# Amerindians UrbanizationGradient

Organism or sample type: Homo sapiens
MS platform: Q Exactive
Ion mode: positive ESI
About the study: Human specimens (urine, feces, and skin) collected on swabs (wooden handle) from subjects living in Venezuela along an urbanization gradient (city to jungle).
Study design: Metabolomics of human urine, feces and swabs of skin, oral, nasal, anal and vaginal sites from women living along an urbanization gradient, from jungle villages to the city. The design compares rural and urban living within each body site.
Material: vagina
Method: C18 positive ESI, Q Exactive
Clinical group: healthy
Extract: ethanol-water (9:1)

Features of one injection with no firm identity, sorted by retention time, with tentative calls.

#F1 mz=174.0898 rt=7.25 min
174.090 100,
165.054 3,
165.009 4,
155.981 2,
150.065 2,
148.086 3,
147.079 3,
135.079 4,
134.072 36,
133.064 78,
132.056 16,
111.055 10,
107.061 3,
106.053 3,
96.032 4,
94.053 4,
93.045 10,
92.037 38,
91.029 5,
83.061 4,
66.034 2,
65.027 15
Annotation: No annotation.

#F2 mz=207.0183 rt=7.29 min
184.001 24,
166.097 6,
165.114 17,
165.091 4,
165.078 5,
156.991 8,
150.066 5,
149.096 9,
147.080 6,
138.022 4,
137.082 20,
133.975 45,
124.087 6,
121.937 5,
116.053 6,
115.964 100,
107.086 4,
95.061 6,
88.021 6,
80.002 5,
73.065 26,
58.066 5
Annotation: Reads as inorganic or metal-containing ion. This scan alone may not settle the call.

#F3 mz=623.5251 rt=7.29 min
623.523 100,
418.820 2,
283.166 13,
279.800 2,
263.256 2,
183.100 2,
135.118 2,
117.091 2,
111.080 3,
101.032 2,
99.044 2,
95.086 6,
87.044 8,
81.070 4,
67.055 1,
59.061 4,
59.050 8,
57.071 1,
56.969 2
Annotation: By mass alone: 95.086 C7H11+, 87.044 C4H7O2+, 81.070 C6H9+, 59.061 C2H7N2+, 59.050 C3H7O+.

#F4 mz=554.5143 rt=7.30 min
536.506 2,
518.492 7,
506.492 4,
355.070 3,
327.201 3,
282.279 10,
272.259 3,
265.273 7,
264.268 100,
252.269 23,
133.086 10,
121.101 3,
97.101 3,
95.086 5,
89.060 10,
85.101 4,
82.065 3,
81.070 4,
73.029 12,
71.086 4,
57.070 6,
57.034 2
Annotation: Assigned ions: 264.268 C18H34N+, 252.269 C17H34N+, 73.029 C3H5O2+. C34H68NO4+; most likely C34H67NO4 as [M+H]+. No structure assigned. Likely class: Sphingolipids.

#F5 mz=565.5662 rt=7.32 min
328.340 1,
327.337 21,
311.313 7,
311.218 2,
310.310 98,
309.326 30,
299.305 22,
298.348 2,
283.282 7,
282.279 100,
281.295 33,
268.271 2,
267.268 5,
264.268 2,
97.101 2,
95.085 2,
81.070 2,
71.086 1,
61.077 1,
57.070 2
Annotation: Peaks explained: 310.310 C20H40NO+, 282.279 C18H36NO+, 281.295 C18H37N2+. [M+H]+ of C36H72N2O2; probably N-[2-(hexadecanoylamino)ethyl]octadecanamide, CCCCCCCCCCCCCCCCCC(=O)NCCNC(=O)CCCCCCCCCCCCCCC or a near isomer. Likely class: Fatty Acyls.
Possible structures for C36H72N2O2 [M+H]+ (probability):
  N-[2-(hexadecanoylamino)ethyl]octadecanamide, CCCCCCCCCCCCCCCCCC(=O)NCCNC(=O)CCCCCCCCCCCCCCC (73%)
  other (27%)

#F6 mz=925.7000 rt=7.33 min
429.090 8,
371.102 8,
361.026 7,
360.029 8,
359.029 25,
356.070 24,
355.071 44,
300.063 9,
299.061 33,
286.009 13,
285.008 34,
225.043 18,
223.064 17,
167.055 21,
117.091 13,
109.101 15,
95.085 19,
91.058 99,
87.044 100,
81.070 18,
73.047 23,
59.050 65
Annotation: Fragment formulas: 167.055 C5H11O6+, 87.044 C4H7O2+, 59.050 C3H7O+. Tentative composition C52H98N2O9P+.

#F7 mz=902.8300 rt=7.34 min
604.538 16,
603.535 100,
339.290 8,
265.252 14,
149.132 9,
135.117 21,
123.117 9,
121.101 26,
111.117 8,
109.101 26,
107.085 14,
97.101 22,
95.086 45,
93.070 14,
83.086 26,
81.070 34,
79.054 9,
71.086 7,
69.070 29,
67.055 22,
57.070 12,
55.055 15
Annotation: By mass alone: 109.101 C8H13+, 95.086 C7H11+, 83.086 C6H11+, 81.070 C6H9+, 69.070 C5H9+.

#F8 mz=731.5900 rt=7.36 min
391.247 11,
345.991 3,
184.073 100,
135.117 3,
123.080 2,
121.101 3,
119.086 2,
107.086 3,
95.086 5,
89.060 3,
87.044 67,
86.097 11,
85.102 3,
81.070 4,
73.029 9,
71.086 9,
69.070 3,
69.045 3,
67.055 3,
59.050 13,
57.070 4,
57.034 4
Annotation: By mass alone: 87.044 C4H7O2+, 86.097 C5H12N+, 73.029 C3H5O2+, 71.086 C5H11+, 59.050 C3H7O+.

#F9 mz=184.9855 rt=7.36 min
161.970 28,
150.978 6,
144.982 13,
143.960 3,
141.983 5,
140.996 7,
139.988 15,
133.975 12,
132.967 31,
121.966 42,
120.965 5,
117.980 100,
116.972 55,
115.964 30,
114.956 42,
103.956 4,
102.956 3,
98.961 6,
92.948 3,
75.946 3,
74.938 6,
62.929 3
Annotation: Reads as inorganic or metal-containing ion.

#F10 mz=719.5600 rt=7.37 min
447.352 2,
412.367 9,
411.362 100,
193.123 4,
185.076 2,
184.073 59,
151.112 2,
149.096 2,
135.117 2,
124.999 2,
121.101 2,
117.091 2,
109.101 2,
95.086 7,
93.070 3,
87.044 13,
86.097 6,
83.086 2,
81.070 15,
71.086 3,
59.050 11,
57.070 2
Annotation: By mass alone: 95.086 C7H11+, 87.044 C4H7O2+, 86.097 C5H12N+, 81.070 C6H9+, 59.050 C3H7O+.

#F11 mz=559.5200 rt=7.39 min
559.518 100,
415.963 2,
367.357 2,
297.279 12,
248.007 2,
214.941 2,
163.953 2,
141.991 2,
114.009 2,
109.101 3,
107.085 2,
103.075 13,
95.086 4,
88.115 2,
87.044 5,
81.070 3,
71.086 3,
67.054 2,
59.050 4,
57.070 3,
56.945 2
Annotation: Tentative composition C36H67N2O2+. This scan alone may not settle the call.

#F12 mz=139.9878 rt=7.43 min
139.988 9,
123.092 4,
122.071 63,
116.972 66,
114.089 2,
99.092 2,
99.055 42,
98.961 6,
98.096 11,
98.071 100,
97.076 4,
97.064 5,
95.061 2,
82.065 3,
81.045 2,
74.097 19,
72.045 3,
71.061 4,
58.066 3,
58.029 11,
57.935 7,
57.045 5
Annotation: Reads as inorganic or metal-containing ion. This scan alone may not settle the call.

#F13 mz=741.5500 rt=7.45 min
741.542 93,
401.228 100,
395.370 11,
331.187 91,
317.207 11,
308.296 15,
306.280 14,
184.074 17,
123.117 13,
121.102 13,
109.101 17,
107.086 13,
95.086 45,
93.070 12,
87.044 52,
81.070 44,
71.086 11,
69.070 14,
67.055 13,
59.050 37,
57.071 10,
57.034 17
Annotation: By mass alone: 95.086 C7H11+, 87.044 C4H7O2+, 81.070 C6H9+, 59.050 C3H7O+, 57.034 C3H5O+.

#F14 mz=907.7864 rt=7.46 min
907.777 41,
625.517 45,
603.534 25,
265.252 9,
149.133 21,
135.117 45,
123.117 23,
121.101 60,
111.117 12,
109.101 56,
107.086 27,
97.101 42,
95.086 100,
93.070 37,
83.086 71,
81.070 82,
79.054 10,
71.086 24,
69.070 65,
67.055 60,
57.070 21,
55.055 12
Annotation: By mass alone: 95.086 C7H11+, 83.086 C6H11+, 81.070 C6H9+, 69.070 C5H9+, 67.055 C5H7+.

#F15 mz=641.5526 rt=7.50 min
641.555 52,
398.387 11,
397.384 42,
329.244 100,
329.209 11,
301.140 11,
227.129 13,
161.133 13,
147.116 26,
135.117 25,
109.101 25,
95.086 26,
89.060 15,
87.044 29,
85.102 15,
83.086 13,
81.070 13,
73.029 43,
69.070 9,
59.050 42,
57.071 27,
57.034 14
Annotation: By mass alone: 147.116 C11H15+, 87.044 C4H7O2+, 73.029 C3H5O2+, 59.050 C3H7O+, 57.071 C4H9+.

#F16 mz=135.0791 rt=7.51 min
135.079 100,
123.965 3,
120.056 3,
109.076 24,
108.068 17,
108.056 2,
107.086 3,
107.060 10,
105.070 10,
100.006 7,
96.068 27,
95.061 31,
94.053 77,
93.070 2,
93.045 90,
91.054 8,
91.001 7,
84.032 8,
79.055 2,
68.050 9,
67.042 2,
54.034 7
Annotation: Neutral losses: HCN to 108.068. By mass alone: 107.060 C6H7N2+, 105.070 C8H9+, 95.061 C5H7N2+, 93.045 C5H5N2+, 68.050 C4H6N+.

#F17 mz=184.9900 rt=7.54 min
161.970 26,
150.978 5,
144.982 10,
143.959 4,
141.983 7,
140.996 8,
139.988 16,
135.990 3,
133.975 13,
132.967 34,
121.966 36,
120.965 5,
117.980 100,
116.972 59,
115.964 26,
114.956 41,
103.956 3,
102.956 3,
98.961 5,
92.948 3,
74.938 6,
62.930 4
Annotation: Reads as inorganic or metal-containing ion.

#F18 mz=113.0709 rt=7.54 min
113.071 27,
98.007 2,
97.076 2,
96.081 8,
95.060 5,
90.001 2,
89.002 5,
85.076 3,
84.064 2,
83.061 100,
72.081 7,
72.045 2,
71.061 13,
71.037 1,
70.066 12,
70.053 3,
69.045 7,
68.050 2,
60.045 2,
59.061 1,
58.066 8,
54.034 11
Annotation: Neutral losses: CH2O to 83.061, C2H2O to 71.061, HNCO to 70.066. Main product ions: 83.061 C4H7N2+, 71.061 C3H7N2+, 70.066 C4H8N+, 54.034 C3H4N+. C5H9N2O+; most likely C5H8N2O as [M+H]+. No structure assigned.

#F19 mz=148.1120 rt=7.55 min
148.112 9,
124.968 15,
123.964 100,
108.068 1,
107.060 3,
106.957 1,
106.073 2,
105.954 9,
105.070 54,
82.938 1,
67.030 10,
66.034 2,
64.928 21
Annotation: Tentative composition C10H14N+. This spectrum alone may not be enough to confirm it. Some main peaks are unassigned, so the spectrum may be mixed.

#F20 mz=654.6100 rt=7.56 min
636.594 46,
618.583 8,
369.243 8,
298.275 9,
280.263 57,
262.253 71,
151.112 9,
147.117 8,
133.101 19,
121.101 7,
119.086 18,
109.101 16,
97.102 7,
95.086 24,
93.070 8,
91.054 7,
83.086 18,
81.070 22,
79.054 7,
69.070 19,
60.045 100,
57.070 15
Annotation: By mass alone: 119.086 C9H11+, 95.086 C7H11+, 81.070 C6H9+, 69.070 C5H9+, 60.045 C2H6NO+.

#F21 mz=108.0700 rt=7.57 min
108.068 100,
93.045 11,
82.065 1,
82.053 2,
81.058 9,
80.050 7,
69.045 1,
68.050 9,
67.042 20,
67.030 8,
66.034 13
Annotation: By mass alone: 93.045 C5H5N2+, 80.050 C5H6N+, 68.050 C4H6N+, 67.030 C3H3N2+, 66.034 C4H4N+.

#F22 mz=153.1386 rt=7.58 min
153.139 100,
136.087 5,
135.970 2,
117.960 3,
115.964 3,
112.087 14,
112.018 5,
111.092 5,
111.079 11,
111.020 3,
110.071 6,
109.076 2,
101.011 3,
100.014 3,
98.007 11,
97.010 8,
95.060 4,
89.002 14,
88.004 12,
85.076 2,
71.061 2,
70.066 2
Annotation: Neutral losses: C3H6 to 111.092, C5H8 to 85.076. Ion formula C9H17N2+; adduct and structure open. This scan alone may not settle the call.
